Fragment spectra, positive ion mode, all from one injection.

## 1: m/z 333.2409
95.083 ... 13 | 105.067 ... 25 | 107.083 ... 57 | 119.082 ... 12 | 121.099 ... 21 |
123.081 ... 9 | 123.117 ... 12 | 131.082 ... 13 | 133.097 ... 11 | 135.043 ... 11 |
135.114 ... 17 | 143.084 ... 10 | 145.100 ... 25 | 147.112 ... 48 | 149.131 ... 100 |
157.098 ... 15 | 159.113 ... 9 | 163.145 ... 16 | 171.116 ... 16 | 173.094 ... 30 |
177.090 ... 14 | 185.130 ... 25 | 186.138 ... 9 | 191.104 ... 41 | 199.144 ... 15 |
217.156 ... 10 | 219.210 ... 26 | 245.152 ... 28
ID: Best ion formula, uncertain: C21H33O3+. A better scan would help confirm this. Some main peaks are unassigned, so the spectrum may be mixed. Retention 7.0 min.

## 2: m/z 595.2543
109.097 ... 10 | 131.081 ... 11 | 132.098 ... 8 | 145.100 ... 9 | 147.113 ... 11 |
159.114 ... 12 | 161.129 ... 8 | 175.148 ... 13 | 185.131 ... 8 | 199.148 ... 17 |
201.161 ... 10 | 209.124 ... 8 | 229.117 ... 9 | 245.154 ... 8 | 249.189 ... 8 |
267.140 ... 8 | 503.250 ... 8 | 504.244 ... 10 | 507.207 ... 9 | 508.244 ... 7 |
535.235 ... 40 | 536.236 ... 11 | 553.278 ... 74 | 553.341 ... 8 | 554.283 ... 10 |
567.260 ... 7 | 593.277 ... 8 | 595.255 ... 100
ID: Best ion formula, uncertain: C34H35N4O6+. A better scan would help confirm this. Retention 7.0 min.

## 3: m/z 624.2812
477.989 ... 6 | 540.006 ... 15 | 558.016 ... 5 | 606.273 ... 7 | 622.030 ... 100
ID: Best ion formula, uncertain: C35H38N5O6+. Another ion of the same compound would help confirm this. Some main peaks are unassigned, so the spectrum may be mixed. Retention 7.0 min.

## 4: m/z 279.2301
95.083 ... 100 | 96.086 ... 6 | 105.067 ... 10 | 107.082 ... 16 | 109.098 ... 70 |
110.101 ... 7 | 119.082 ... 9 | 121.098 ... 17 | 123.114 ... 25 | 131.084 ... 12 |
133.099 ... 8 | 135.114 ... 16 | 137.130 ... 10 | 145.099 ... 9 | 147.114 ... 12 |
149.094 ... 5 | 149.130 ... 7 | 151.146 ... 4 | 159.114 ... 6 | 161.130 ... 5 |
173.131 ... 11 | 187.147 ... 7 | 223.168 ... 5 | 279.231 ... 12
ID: Composition C18H31O2+; not identified further. A better scan would help confirm this. Some main peaks are unassigned, so the spectrum may be mixed. Retention 7.1 min.

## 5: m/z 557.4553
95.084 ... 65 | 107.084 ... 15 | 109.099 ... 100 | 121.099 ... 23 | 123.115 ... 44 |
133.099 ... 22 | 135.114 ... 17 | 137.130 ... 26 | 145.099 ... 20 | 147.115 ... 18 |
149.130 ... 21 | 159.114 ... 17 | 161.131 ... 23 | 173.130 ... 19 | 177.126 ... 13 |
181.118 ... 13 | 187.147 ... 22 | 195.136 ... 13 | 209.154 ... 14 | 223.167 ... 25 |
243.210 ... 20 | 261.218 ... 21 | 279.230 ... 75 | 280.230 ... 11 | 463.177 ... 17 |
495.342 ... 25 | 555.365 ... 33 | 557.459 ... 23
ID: Best ion formula, uncertain: C36H61O4+. Another ion of the same compound would help confirm this. Some main peaks are unassigned, so the spectrum may be mixed. Retention 7.1 min.

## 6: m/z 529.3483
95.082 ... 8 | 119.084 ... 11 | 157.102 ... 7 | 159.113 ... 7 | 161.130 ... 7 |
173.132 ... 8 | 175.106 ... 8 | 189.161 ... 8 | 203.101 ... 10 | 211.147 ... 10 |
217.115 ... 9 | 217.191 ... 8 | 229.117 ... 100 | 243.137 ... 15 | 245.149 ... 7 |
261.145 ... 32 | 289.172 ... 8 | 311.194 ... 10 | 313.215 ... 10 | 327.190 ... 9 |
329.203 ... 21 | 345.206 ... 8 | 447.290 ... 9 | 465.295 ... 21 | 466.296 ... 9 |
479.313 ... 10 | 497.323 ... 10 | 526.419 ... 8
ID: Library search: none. No confident formula. Losses from the precursor: CH4O to 497.323. Fragments with one fitting formula: 173.132 C13H17+. Retention 7.1 min.

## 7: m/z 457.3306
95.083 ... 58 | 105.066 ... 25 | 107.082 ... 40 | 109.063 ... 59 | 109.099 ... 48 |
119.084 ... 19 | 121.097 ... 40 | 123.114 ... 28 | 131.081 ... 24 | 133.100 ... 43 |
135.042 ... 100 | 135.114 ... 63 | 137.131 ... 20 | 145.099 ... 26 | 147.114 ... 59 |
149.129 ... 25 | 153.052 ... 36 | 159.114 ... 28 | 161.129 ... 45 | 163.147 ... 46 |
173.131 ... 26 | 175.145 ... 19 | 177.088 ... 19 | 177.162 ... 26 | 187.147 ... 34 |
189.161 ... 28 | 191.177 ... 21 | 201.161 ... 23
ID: Composition C29H45O4+; not identified further. A better scan would help confirm this. Some main peaks are unassigned, so the spectrum may be mixed. Retention 7.1 min.

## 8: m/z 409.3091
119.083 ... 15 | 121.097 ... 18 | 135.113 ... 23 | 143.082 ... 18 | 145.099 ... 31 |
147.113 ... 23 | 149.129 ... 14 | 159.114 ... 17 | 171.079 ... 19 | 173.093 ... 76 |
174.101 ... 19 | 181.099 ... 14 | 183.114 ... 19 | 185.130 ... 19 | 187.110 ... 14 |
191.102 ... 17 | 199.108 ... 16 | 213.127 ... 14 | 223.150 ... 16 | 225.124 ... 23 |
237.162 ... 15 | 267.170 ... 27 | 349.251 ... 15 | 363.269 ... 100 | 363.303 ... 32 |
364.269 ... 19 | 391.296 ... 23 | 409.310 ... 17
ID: Composition C28H41O2+; not identified further. A better scan would help confirm this. Some main peaks are unassigned, so the spectrum may be mixed. Retention 7.1 min.

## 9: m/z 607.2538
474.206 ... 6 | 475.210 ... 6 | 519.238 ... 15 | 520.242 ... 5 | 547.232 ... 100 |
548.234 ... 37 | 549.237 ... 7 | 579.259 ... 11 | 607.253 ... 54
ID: Best ion formula, uncertain: C35H35N4O6+. A better scan would help confirm this. Retention 7.1 min.
Peak formulas, by exact mass: 474.206 = C32H28NO3+ (C3H7N3O3 lost); 519.238 = C32H31N4O3+ (C3H4O3 lost); 547.232 = C33H31N4O4+ (C2H4O2 lost); 579.259 = C34H35N4O5+ (CO lost); 607.253 = C35H35N4O6+ (precursor)

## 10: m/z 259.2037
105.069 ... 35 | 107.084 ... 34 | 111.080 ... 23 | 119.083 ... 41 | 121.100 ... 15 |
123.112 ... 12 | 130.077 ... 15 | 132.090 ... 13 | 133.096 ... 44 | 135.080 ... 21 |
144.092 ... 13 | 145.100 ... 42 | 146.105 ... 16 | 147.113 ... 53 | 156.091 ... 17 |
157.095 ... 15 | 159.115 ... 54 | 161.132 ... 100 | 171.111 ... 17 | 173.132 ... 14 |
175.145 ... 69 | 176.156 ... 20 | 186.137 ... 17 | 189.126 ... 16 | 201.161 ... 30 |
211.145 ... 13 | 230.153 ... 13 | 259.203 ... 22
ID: Best ion formula, uncertain: C18H27O+. A better scan would help confirm this. Some main peaks are unassigned, so the spectrum may be mixed. Retention 7.2 min.

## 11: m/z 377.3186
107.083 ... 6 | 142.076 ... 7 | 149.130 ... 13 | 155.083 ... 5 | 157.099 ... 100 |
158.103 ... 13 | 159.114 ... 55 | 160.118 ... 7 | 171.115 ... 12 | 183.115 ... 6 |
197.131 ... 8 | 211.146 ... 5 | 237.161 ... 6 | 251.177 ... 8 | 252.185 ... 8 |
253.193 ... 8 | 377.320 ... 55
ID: Best ion formula, uncertain: C28H41+. A better scan would help confirm this. Some main peaks are unassigned, so the spectrum may be mixed. Retention 7.2 min.

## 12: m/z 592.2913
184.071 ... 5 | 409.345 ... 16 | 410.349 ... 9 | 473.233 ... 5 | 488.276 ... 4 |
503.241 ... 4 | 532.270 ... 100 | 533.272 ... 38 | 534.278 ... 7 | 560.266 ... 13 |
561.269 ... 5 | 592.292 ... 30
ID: C35H38N5O4+; most likely C35H37N5O4 as [M+H]+. No structure assigned. Retention 7.2 min.
Peak formulas, by exact mass: 184.071 = C7H10N3O3+; 473.233 = C31H29N4O+ (C4H9NO3 lost); 532.270 = C33H34N5O2+ (C2H4O2 lost); 560.266 = C34H34N5O3+ (CH4O lost); 592.292 = C35H38N5O4+ (precursor)

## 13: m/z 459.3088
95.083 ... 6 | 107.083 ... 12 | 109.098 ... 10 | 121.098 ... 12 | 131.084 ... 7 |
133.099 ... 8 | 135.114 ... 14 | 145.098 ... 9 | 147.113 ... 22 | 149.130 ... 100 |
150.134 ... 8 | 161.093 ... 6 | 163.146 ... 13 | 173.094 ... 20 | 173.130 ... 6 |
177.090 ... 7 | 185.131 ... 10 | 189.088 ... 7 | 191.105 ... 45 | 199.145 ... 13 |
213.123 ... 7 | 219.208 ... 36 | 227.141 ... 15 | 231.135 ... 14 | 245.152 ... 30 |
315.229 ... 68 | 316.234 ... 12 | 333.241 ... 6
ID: Best ion formula, uncertain: C28H43O5+. A better scan would help confirm this. Some main peaks are unassigned, so the spectrum may be mixed. Retention 7.3 min.

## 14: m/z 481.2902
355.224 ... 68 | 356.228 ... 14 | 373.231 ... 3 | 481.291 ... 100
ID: C28H42NaO5+; most likely C28H42O5 as [M+Na]+. No structure assigned. Retention 7.4 min.
Peak formulas, by exact mass: 355.224 = C21H32NaO3+ (C7H10O2 lost); 481.291 = C28H42NaO5+ (precursor)
Structure candidates for C28H42O5 [M+Na]+, most likely first: Chaxine B, CC(C)C(C)C=CC(C)C1CCC2C(=CC(=O)OC3(C)CCC(O)CC3=O)C(=O)CCC21C, p=0.30; CC(C)C(C)C=CC(C)C1CCC2C(=CC(=O)OC3CCC(C)(O)C(=O)C3)C(=O)CCC21C, p=0.05; none of these, p=0.65

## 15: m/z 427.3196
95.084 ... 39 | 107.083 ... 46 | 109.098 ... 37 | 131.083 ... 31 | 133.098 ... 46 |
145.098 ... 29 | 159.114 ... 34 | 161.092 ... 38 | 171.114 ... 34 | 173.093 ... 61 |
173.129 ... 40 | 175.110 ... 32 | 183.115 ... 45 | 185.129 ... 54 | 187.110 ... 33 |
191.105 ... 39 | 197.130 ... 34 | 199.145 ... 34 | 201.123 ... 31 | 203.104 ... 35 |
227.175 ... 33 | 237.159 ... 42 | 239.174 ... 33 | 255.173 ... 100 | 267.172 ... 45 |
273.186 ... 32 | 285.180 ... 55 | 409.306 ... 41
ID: Composition C28H43O3+; not identified further. A better scan would help confirm this. Some main peaks are unassigned, so the spectrum may be mixed. Retention 7.4 min.

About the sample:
Organism: Atta texana
Mass spectrometer: maXis
Sample: material: fungus garden; method: C18 reversed phase LC, maXis Q-TOF, ESI positive; setting: fungus garden layer A; extract: dichloromethane-methanol (2:1)
Title: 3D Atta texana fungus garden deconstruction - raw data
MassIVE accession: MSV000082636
